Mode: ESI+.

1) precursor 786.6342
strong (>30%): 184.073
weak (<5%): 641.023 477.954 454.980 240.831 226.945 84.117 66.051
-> Best ion formula, uncertain: C45H89NO7P+. A better scan would help confirm this. Confidence 0.75.
Peak assignments: 184.073 C5H15NO4P+

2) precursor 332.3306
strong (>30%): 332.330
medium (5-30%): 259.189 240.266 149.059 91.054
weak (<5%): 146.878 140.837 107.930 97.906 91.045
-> Composition C23H42N+; not identified further.

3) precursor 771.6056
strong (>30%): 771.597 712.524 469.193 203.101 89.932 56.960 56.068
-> Best ion formula, uncertain: C42H86NNaO7P+. What was isolated is the M+1 isotope of that ion.

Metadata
Species: Homo sapiens
Mass spectrometer: Thermo Q Exactive Orbitrap
Study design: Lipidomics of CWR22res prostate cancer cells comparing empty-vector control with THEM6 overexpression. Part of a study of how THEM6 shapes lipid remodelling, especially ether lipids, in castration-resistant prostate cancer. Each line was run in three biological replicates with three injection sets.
Material: prostate cancer cells
Strain: CWR22res
Genotype: THEM6 overexpression
Extract: butanol-methanol 1:1
Run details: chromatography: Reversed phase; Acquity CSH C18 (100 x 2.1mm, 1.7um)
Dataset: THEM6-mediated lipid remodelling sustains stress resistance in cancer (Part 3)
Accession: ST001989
